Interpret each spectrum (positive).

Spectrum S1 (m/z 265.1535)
58.0656 = 2.6 / 70.0652 = 2.7 / 77.1014 = 2.2 / 84.0809 = 3.6
109.0489 = 2.1 / 116.0700 = 3.0 / 120.0808 = 100.0 (C8H10N+) / 121.0843 = 4.2
122.0712 = 16.0 / 144.0477 = 4.1 / 206.9812 = 2.4 / 237.9072 = 5.2
254.7625 = 2.6
Result: [M+H]+ of C14H20N2O3; probably Phenylalanylvaline, CC(C)C(NC(=O)C(N)Cc1ccccc1)C(=O)O or a near isomer. Class: Carboxylic acids and derivatives. RT = 1.5 min.
Candidates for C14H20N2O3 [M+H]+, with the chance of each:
  Phenylalanylvaline, CC(C)C(NC(=O)C(N)Cc1ccccc1)C(=O)O: 87%
  not listed: 13%

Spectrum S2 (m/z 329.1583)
70.0654 = 25.0 (C4H8N+) / 72.0810 = 10.1 (C4H10N+) / 84.0808 = 14.5 (C5H10N+) / 86.0965 = 14.1 (C5H12N+)
107.0492 = 15.4 (C7H7O+) / 114.0665 = 4.5 (C4H8N3O+) / 116.0704 = 16.0 (C5H10NO2+) / 132.0444 = 4.8 (C8H6NO+)
140.0693 = 3.7 (C5H8N4O+•) / 215.1394 = 4.3 (C10H19N2O3+) / 229.1553 = 3.8 / 287.1360 = 5.2 (C14H20N2NaO3+ loss of CH2N2)
312.1320 = 24.3 (C15H19N3NaO3+ loss of NH3) / 329.1576 = 100.0 (precursor)
Result: Ion formula probably C15H22N4NaO3+. RT = 2.2 min

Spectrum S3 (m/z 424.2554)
70.0655 = 4.6 (C4H8N+) / 72.0559 = 4.4 / 84.0810 = 3.8 / 86.0964 = 6.1 (C5H12N+)
116.0704 = 4.1 (C5H10NO2+) / 118.0863 = 14.7 (C5H12NO2+) / 290.1496 = 3.7 / 307.1758 = 100.0 (C15H23N4O3+)
308.1796 = 10.4
Result: Ion formula probably C20H34N5O5+. RT = 2.2 min

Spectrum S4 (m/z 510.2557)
64.9222 = 5.0 / 70.0654 = 86.2 (C4H8N+) / 84.0808 = 7.6 (C5H10N+) / 86.0965 = 59.3 (C5H12N+)
116.0704 = 13.6 (C5H10NO2+) / 181.0974 = 100.0 (C9H13N2O2+) / 261.1925 = 6.4 (C11H25N4O3+) / 294.1816 = 7.7 (C15H24N3O3+)
385.2385 = 6.0
Result: Ion formula probably C23H36N5O8+. RT = 2.2 min

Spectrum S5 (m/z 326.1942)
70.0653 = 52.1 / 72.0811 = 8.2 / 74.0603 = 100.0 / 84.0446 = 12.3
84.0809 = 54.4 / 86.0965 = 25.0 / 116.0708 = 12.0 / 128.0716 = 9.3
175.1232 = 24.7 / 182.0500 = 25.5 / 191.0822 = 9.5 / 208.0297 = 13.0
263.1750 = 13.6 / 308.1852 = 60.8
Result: By mass alone: 116.0708 C5H10NO2+, 86.0965 C5H12N+, 84.0809 C5H10N+, 84.0446 C4H6NO+, 74.0603 C3H8NO+, 72.0811 C4H10N+, 70.0653 C4H8N+. Commonly read as 86.0965 (leucine or isoleucine immonium), 84.0809 (lysine or pipecolate immonium), 70.0653 (proline immonium), though other structures fit. RT = 2.5 min

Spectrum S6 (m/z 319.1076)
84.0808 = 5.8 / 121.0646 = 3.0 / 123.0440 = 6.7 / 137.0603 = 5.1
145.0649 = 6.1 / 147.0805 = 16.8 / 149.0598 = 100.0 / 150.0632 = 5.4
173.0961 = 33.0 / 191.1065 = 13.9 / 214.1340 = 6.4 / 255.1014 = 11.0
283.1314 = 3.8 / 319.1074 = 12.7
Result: Tentative formulas, best first: C19H15N2O3+ (score 0.50, explains 76%). Top candidate: [M+H]+ of C19H14N2O3. If C19H15N2O3+: main product ions: 149.0598 C9H9O2+, 145.0649 C10H9O+, 137.0603 C8H9O2+, 123.0440 C7H7O2+. RT = 2.6 min

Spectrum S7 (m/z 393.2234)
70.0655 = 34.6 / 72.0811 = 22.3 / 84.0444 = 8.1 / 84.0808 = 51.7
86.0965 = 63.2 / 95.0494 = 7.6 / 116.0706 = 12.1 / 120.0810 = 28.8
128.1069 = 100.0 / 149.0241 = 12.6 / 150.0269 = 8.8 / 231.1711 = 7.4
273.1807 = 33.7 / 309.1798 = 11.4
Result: By mass alone: 128.1069 C7H14NO+, 120.0810 C8H10N+, 116.0706 C5H10NO2+, 95.0494 C6H7O+, 86.0965 C5H12N+, 84.0808 C5H10N+, 84.0444 C4H6NO+, 72.0811 C4H10N+, 70.0655 C4H8N+. Commonly read as 120.0810 (phenylalanine immonium), 86.0965 (leucine or isoleucine immonium), 84.0808 (lysine or pipecolate immonium), though other structures fit. Tentative formulas, best first: C17H33N2O8+ (score 0.34, explains 88%). RT = 2.7 min

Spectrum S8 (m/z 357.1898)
70.0654 = 28.6 (C4H8N+) / 72.0809 = 7.2 (C4H10N+) / 84.0807 = 21.8 (C5H10N+) / 86.0964 = 26.0 (C5H12N+)
98.9194 = 5.5 / 116.0705 = 18.7 (C5H10NO2+) / 131.0869 = 4.5 / 211.9112 = 4.8
234.1487 = 16.8 (C14H20NO2+) / 235.1527 = 8.9 (C10H20N4NaO+) / 313.1932 = 5.5 / 315.1689 = 5.7 (C16H24N2NaO3+ loss of CH2N2)
340.1636 = 16.8 (C17H23N3NaO3+ loss of NH3) / 357.1883 = 100.0 (precursor)
Result: Ion formula probably C17H26N4NaO3+. This ion alone may not settle the call. RT = 2.8 min

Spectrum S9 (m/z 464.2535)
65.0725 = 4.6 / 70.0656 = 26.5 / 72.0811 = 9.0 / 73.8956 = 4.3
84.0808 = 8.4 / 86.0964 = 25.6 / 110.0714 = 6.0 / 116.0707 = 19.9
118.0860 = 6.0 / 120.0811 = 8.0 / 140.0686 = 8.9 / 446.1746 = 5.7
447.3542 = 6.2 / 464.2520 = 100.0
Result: By mass alone: 120.0811 C8H10N+, 118.0860 C5H12NO2+, 116.0707 C5H10NO2+, 110.0714 C5H8N3+, 86.0964 C5H12N+, 84.0808 C5H10N+, 72.0811 C4H10N+, 70.0656 C4H8N+. Commonly read as 120.0811 (phenylalanine immonium), 110.0714 (histidine immonium), 86.0964 (leucine or isoleucine immonium), though other structures fit. Tentative formulas, best first: C27H34N3O4+ (score 0.33, explains 67%); C19H38N5O6S+ (score 0.14, explains 74%). RT = 2.8 min

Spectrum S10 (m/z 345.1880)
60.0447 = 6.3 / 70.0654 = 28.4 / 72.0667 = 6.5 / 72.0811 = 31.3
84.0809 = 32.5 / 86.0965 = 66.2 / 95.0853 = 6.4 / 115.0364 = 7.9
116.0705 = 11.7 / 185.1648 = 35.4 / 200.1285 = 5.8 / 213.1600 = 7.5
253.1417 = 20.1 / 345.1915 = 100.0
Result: By mass alone: 116.0705 C5H10NO2+, 95.0853 C7H11+, 86.0965 C5H12N+, 84.0809 C5H10N+, 72.0811 C4H10N+, 70.0654 C4H8N+, 60.0447 C2H6NO+. Commonly read as 86.0965 (leucine or isoleucine immonium), 84.0809 (lysine or pipecolate immonium), 70.0654 (proline immonium), though other structures fit. RT = 3.0 min

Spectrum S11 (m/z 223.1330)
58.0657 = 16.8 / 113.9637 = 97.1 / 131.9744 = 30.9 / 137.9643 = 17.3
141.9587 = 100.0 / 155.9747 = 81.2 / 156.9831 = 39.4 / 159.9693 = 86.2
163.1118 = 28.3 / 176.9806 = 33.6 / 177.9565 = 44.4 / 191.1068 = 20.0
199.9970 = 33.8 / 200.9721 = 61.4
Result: Composition C13H19O3+; not identified further. A better scan would help confirm this. Some main peaks are unassigned, so the spectrum may be mixed. RT = 3.3 min

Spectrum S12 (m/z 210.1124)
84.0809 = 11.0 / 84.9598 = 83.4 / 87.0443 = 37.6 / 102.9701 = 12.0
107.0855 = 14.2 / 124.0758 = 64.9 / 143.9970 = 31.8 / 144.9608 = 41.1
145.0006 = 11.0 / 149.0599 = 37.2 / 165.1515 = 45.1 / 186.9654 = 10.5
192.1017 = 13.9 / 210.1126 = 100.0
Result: C11H16NO3+; most likely C11H15NO3 as [M+H]+. No structure assigned. RT = 3.5 min

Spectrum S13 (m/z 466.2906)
70.0654 = 6.3 (C4H8N+) / 72.0812 = 4.3 (C4H10N+) / 81.0701 = 5.5 (C6H9+) / 84.0810 = 9.0 (C5H10N+)
86.0964 = 8.1 (C5H12N+) / 95.0857 = 4.3 (C7H11+) / 110.0712 = 65.9 (C5H8N3+) / 119.0849 = 4.8 (C9H11+)
156.0772 = 39.9 (C6H10N3O2+) / 342.3323 = 4.6 / 420.2857 = 7.4 (C23H38N3O4+ loss of CH2O2) / 448.2835 = 6.3
448.3414 = 5.5 / 466.2925 = 100.0 (precursor)
Result: Ion formula probably C24H40N3O6+. RT = 3.5 min

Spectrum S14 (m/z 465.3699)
58.0655 = 2.5 / 412.3215 = 5.3 (C27H42NO2+ loss of 2 H2O + NH3) / 430.3292 = 11.4 / 431.3352 = 2.0
447.3543 = 2.8 / 448.3421 = 100.0 (C27H46NO4+ loss of NH3) / 449.3457 = 14.1 / 465.3682 = 71.4 (precursor)
Result: C27H49N2O4+; most likely C27H48N2O4 as [M+H]+. No structure assigned. Class: Steroids and steroid derivatives. RT = 3.7 min.
Candidates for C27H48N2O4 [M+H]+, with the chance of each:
  CC(CCC(=O)NCCCN)C1CCC2C3C(O)C(O)C4CC(O)CCC4(C)C3CCC12C (in silico): 15%
  CC(CCC(=O)NCCCN)C1C(O)CC2C3C(O)CC4CC(O)CCC4(C)C3CCC21C (in silico): 4%
  not listed: 81%

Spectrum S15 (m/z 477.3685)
52.0081 = 3.7 / 53.9668 = 3.7 / 70.0654 = 7.1 (C4H8N+) / 72.0811 = 44.8 (C4H10N+)
84.0808 = 6.4 (C5H10N+) / 119.0855 = 4.5 (C9H11+) / 142.0262 = 4.7 (C6H6O4+•) / 156.0773 = 6.0
255.8042 = 4.1 / 275.8615 = 4.8 / 436.4893 = 4.4 / 451.6562 = 4.4
460.3447 = 6.6 / 477.3679 = 100.0 (precursor)
Result: Ion formula probably C28H49N2O4+. RT = 3.8 min

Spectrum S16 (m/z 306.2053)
55.0548 = 7.4 (C4H7+) / 67.0545 = 8.8 (C5H7+) / 81.0700 = 16.2 (C6H9+) / 84.0809 = 30.8 (C5H10N+)
93.0697 = 9.6 (C7H9+) / 95.0856 = 11.7 (C7H11+) / 109.1009 = 11.7 (C8H13+) / 121.1012 = 9.6 (C9H13+)
133.1012 = 8.1 (C10H13+) / 159.1177 = 8.3 (C12H15+) / 180.1015 = 14.7 (C10H14NO2+) / 230.1554 = 7.5
242.0447 = 8.6 / 306.2061 = 100.0 (precursor)
Result: Ion formula probably C18H28NO3+. RT = 3.9 min

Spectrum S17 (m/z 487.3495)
81.0699 = 3.7 (C6H9+) / 95.0853 = 8.3 (C7H11+) / 107.0852 = 4.8 (C8H11+) / 109.1013 = 3.5 (C8H13+)
119.0855 = 4.4 (C9H11+) / 121.1012 = 4.0 (C9H13+) / 133.1012 = 4.2 (C10H13+) / 147.1172 = 4.9 (C11H15+)
161.1321 = 8.5 (C12H17+) / 171.1172 = 3.3 (C13H15+) / 173.1323 = 3.7 (C13H17+) / 175.1482 = 4.3 (C13H19+)
187.1485 = 4.2 (C14H19+) / 487.3521 = 100.0 (precursor)
Result: [M+Na]+ of C27H48N2O4; probably 1,3-diaminopropane-CA, CC(CCC(=O)NCCCN)C1CCC2C3C(O)CC4CC(O)CCC4(C)C3CC(O)C12C or a near isomer. Class: Steroids and steroid derivatives. This ion alone may not settle the call. RT = 4.1 min

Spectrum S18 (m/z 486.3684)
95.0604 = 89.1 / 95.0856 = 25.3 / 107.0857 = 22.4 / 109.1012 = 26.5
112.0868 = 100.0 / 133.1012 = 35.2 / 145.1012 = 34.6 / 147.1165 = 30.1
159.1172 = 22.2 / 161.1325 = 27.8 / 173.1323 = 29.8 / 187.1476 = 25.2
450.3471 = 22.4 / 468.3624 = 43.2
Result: Precursor loses 2 H2O to 450.3471. By mass alone: 173.1323 C13H17+, 161.1325 C12H17+, 159.1172 C12H15+, 147.1165 C11H15+, 145.1012 C11H13+, 133.1012 C10H13+, 112.0868 C5H10N3+, 109.1012 C8H13+, 107.0857 C8H11+, 95.0856 C7H11+, 95.0604 C5H7N2+. RT = 4.1 min

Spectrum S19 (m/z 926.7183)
72.0811 = 21.4 (C4H10N+) / 112.0757 = 100.0 (C6H10NO+) / 112.1116 = 13.4 (C7H14N+) / 114.0914 = 31.4 (C6H12NO+)
185.1321 = 14.3 (C14H17+) / 211.1489 = 10.9 (C16H19+) / 311.2365 = 27.1 (C22H31O+) / 319.2414 = 23.9 (C24H31+)
337.2531 = 21.1 (C24H33O+) / 394.3110 = 48.3 (C27H40NO+) / 412.3212 = 97.7 (C27H42NO2+) / 430.3321 = 86.6 (C27H44NO3+)
448.3420 = 69.3 (C27H46NO4+) / 926.7200 = 38.4 (precursor)
Result: Ion formula probably C55H96N3O8+. RT = 5.2 min.
Candidates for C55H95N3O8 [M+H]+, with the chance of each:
  CC(CCC(=O)NCCCCNCCCNC(=O)CCC(C)C1CCC2C3C(O)CC4CC(O)CCC4(C)C3CC(O)C12C)C1CCC2C3C(O)CC4CC(O)CCC4(C)C3CC(O)C12C: 45%
  not listed: 55%

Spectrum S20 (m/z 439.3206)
95.0855 = 22.6 (C7H11+) / 107.0854 = 19.0 (C8H11+) / 119.0857 = 18.2 (C9H11+) / 121.1011 = 15.6 (C9H13+)
133.1009 = 19.0 (C10H13+) / 145.1011 = 19.4 (C11H13+) / 159.1164 = 21.2 (C12H15+) / 161.1325 = 21.3 (C12H17+)
187.1476 = 16.5 (C14H19+) / 189.1632 = 16.6 (C14H21+) / 199.1478 = 16.4 (C15H19+) / 337.2521 = 16.3 (C24H33O+)
369.2788 = 100.0 (C25H37O2+ loss of C4H6O) / 387.2900 = 41.2 (C25H39O3+ loss of C4H4)
Result: Composition C29H43O3+; not identified further. A better scan would help confirm this. RT = 5.7 min

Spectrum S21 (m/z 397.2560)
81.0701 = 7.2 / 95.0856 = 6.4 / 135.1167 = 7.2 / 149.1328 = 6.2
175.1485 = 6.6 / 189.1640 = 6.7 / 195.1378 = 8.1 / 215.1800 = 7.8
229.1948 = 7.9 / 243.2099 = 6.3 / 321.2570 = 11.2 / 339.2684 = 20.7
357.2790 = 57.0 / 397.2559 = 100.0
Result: Ion formula probably C20H38NaO6+. This ion alone may not settle the call. RT = 5.7 min

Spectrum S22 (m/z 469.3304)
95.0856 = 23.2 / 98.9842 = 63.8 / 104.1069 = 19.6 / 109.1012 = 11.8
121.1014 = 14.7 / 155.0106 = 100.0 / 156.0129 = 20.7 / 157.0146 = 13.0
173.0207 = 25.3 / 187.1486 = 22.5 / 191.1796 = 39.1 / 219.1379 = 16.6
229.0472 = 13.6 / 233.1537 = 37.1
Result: Composition C30H45O4+; not identified further. A better scan would help confirm this. Some main peaks are unassigned, so the spectrum may be mixed. RT = 6.1 min

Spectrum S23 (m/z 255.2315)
57.0704 = 97.7 (C4H9+) / 69.0703 = 93.5 (C5H9+) / 71.0859 = 66.3 (C5H11+) / 81.0700 = 77.6 (C6H9+)
83.0856 = 89.4 (C6H11+) / 93.0699 = 50.8 (C7H9+) / 95.0856 = 66.3 (C7H11+) / 97.0650 = 45.8 (C6H9O+)
97.1014 = 72.4 (C7H13+) / 121.1010 = 63.1 (C9H13+) / 135.1170 = 54.8 (C10H15+) / 149.1327 = 53.9
219.2109 = 57.7 (C16H27+ loss of 2 H2O) / 232.9279 = 100.0
Result: Composition C16H31O2+; not identified further. Class: Fatty Acyls. RT = 6.2 min

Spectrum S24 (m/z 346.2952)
67.0547 = 57.9 (C5H7+) / 69.0702 = 24.3 (C5H9+) / 80.9481 = 95.8 / 81.0701 = 100.0 (C6H9+)
83.0858 = 20.5 (C6H11+) / 90.9769 = 61.6 / 95.0857 = 91.4 (C7H11+) / 109.1013 = 84.1 (C8H13+)
121.1016 = 46.3 (C9H13+) / 123.1169 = 48.5 (C9H15+) / 135.1167 = 40.6 (C10H15+) / 201.1636 = 19.8
261.2212 = 55.0 (C18H29O+ loss of CH11NO3) / 279.2317 = 60.9 (C18H31O2+ loss of CH9NO2)
Result: C19H40NO4+; most likely C19H36O4 as [M+NH4]+. No structure assigned. A better scan would help confirm this. RT = 6.2 min

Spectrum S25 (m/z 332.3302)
58.0656 = 19.4 (C3H8N+) / 91.0542 = 54.2 (C7H7+) / 92.0576 = 1.4 / 149.0596 = 3.8
240.2685 = 26.6 (C16H34N+ loss of C7H8) / 241.2714 = 2.5 / 332.3309 = 100.0 (precursor)
Result: [M]+ of C23H42N; probably Benzyl-dimethyl-tetradecylammonium, CCCCCCCCCCCCCC[N+](C)(C)Cc1ccccc1 or a near isomer. Class: Benzene and substituted derivatives. RT = 6.7 min.
Candidates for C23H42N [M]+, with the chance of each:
  Benzyl-dimethyl-tetradecylammonium, CCCCCCCCCCCCCC[N+](C)(C)Cc1ccccc1: 78%
  not listed: 22%

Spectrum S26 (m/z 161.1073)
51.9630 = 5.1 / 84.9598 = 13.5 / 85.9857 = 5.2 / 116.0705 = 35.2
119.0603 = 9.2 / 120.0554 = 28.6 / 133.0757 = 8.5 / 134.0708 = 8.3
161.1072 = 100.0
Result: Ion formula probably C10H13N2+. The call may need more than this one scan. RT = 6.9 min

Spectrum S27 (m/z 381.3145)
80.9480 = 33.9 / 81.0699 = 35.6 (C6H9+) / 90.9765 = 25.7 / 95.0855 = 100.0 (C7H11+)
121.1011 = 29.2 (C9H13+) / 135.1166 = 34.6 (C10H15+) / 139.1118 = 33.0 (C9H15O+) / 145.0428 = 79.1
149.1322 = 25.2 (C11H17+) / 159.1172 = 22.2 (C12H15+) / 161.1323 = 33.3 (C12H17+) / 219.1738 = 22.9 (C15H23O+)
257.1891 = 27.5 (C18H25O+) / 363.3072 = 33.9
Result: Ion formula probably C27H41O+. RT = 7.3 min

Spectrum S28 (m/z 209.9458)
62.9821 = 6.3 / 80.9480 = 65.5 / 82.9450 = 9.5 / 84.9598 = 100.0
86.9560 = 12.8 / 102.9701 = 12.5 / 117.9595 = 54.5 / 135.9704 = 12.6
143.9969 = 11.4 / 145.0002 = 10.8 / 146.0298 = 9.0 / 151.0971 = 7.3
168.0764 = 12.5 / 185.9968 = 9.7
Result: Reads as inorganic or metal-containing ion. RT = 7.6 min

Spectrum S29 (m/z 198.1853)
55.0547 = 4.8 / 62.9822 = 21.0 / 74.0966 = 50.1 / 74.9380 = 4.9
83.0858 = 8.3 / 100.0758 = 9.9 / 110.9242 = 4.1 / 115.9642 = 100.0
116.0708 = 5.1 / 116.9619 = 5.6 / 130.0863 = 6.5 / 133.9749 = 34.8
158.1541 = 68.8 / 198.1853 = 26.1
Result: C12H24NO+; most likely C12H23NO as [M+H]+. No structure assigned. RT = 8.1 min

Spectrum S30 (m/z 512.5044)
57.0703 = 8.8 (C4H9+) / 71.0856 = 7.4 (C5H11+) / 88.0757 = 20.3 / 90.9766 = 8.6
102.0917 = 6.5 / 107.9668 = 6.5 / 256.2633 = 93.7 (C16H34NO+) / 257.2666 = 12.5
279.2473 = 6.9 / 283.2631 = 100.0 (C18H35O2+) / 382.0665 = 6.3 / 443.4794 = 6.8
489.3708 = 8.0 / 512.5038 = 95.9 (precursor)
Result: Composition C32H66NO3+; not identified further. A better scan would help confirm this. RT = 8.7 min

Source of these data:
Species: Mus musculus
Instrument: Q Exactive
Preparation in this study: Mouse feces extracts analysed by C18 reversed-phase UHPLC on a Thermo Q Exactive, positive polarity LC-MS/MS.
Material: feces
Genotype: Fpr1 knockout
Medium: normal chow diet
Title: SEED - Fpr1
